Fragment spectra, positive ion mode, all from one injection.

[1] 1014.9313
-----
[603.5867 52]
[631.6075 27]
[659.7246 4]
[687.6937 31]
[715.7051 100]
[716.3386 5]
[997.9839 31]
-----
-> Tentative composition C65H124NO6+. This scan alone may not settle the call. It comes off at 73.3 min.

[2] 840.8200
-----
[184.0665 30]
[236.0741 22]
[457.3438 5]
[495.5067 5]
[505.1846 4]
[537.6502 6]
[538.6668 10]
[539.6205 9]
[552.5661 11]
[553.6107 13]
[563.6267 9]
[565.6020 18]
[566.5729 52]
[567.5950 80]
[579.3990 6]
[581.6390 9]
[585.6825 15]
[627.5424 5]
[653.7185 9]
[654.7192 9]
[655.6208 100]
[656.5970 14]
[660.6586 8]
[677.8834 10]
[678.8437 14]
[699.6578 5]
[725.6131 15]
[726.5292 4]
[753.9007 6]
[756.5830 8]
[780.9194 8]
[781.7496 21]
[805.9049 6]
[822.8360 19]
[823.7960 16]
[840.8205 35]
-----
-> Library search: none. Formula: undetermined. Mass differences fit NH3 to 823.7960, C3H9N to 781.7496. It comes off at 73.7 min.

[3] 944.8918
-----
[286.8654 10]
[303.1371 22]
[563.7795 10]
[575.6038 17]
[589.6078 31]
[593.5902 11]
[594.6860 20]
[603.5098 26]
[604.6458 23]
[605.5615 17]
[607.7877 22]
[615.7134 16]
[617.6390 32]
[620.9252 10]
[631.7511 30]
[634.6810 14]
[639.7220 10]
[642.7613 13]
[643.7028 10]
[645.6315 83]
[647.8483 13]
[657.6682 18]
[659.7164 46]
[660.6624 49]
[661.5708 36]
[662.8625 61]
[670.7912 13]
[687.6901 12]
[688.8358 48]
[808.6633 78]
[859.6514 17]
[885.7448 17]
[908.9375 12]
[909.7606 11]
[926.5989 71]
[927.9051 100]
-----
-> Tentative composition C61H118NO5+. This scan alone may not settle the call. It comes off at 72.9 min.

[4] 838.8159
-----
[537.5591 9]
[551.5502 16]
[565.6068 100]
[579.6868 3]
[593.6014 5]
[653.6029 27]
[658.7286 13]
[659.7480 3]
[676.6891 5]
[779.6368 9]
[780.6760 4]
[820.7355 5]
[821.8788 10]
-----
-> The ion is C53H108NO5+. This scan alone may not settle the call. Some main peaks are unassigned, so the spectrum may be mixed. It comes off at 73.4 min.

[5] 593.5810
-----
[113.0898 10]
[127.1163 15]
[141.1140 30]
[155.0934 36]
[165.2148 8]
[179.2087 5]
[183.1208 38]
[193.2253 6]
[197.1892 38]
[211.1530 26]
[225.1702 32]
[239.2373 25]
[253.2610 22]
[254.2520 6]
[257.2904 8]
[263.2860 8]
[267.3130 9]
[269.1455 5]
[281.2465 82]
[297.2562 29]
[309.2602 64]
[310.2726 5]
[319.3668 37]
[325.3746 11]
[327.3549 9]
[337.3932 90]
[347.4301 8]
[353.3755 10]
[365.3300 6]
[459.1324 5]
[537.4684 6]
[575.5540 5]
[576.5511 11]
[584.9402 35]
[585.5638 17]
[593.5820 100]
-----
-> Tentative composition C39H77O3+. This scan alone may not settle the call. Some main peaks are unassigned, so the spectrum may be mixed. It comes off at 73.7 min.

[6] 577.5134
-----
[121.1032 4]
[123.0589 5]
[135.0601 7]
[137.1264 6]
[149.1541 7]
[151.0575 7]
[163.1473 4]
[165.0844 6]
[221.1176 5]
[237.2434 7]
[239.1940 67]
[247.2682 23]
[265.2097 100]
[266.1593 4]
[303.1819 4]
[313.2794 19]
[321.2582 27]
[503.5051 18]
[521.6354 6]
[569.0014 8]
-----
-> Tentative composition C37H69O4+. This scan alone may not settle the call. It comes off at 73.1 min.

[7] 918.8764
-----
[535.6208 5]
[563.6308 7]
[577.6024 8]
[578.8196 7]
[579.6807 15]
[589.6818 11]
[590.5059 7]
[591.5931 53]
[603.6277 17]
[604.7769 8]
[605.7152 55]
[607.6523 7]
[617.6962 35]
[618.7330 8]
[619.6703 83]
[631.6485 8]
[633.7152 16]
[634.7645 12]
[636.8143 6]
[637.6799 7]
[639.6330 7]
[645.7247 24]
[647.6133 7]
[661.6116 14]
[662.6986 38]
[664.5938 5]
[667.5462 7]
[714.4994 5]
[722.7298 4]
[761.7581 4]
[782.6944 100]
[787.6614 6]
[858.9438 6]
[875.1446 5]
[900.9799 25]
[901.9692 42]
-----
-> Tentative composition C59H116NO5+. This scan alone may not settle the call. It comes off at 73.1 min.

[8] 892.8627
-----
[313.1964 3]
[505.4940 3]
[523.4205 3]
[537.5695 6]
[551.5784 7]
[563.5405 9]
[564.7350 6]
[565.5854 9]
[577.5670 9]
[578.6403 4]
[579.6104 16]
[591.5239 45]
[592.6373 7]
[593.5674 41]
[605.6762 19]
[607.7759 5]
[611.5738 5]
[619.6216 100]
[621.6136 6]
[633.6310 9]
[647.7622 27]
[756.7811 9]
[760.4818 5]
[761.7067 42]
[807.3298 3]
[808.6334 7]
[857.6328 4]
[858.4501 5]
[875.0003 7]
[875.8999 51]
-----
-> Tentative composition C57H114NO5+. It comes off at 73.5 min.

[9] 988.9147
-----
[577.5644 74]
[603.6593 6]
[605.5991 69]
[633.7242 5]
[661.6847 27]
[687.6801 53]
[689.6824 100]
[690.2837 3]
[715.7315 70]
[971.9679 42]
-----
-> Tentative composition C63H122NO6+. It comes off at 73.4 min.

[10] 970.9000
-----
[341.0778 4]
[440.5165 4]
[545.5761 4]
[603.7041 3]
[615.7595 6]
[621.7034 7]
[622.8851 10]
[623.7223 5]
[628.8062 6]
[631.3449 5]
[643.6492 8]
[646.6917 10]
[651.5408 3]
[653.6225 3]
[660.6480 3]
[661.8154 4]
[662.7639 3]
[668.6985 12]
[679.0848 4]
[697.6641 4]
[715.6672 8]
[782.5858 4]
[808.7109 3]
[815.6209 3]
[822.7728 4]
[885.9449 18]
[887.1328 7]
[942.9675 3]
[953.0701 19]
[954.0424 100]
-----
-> Tentative composition C63H118NO5+. The selected precursor is its M+2 isotope peak. It comes off at 73.5 min.

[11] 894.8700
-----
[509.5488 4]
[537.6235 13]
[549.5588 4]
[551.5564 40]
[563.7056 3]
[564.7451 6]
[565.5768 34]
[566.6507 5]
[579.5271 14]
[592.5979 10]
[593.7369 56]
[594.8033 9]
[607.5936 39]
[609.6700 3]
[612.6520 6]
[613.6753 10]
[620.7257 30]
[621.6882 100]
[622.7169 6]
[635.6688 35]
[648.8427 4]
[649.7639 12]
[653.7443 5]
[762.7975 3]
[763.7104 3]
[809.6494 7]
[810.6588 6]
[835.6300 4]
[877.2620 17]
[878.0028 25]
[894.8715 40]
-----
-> Tentative composition C57H114NO5+. The selected precursor is its M+2 isotope peak. It comes off at 73.7 min.

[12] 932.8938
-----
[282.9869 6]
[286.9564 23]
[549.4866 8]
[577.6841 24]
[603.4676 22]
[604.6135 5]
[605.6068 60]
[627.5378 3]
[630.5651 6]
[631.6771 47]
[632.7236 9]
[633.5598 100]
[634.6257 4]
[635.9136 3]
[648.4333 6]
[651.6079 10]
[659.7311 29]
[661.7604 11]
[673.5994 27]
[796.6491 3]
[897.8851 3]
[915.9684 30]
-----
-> Tentative composition C60H118NO5+. This scan alone may not settle the call. Some main peaks are unassigned, so the spectrum may be mixed. It comes off at 73.8 min.

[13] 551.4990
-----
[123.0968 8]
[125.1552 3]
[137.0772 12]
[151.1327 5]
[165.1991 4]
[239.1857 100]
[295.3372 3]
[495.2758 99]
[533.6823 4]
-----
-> The ion is C35H67O4+. This scan alone may not settle the call. It comes off at 73.5 min.

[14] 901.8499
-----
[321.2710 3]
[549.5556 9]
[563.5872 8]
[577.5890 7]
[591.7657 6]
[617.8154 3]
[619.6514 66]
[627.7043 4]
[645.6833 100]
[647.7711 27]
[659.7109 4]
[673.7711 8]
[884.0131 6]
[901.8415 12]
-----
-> Tentative composition C59H113O5+. Confidence 0.55. It comes off at 73.4 min.
Peak assignments: 549.5556 = C37H73O2+ | 577.5890 = C39H77O2+ | 645.6833 = C45H89O+ | 901.8415 = precursor

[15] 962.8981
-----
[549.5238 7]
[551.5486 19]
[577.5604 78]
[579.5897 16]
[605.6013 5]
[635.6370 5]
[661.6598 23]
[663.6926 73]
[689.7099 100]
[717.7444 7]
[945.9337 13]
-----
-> Tentative composition C61H120NO6+. This scan alone may not settle the call. It comes off at 73.9 min.

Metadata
Species: Homo sapiens
Instrument: LTQ Orbitrap Velos
Preparation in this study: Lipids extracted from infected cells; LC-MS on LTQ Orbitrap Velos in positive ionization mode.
This injection: dose: MOI 5; material: cells; treatment: icSARS-CoV delta ORF6 mutant infection; method: lipidomics, positive ionization, LTQ Orbitrap Velos; strain: 2B4; time: 60 h post-infection
Title: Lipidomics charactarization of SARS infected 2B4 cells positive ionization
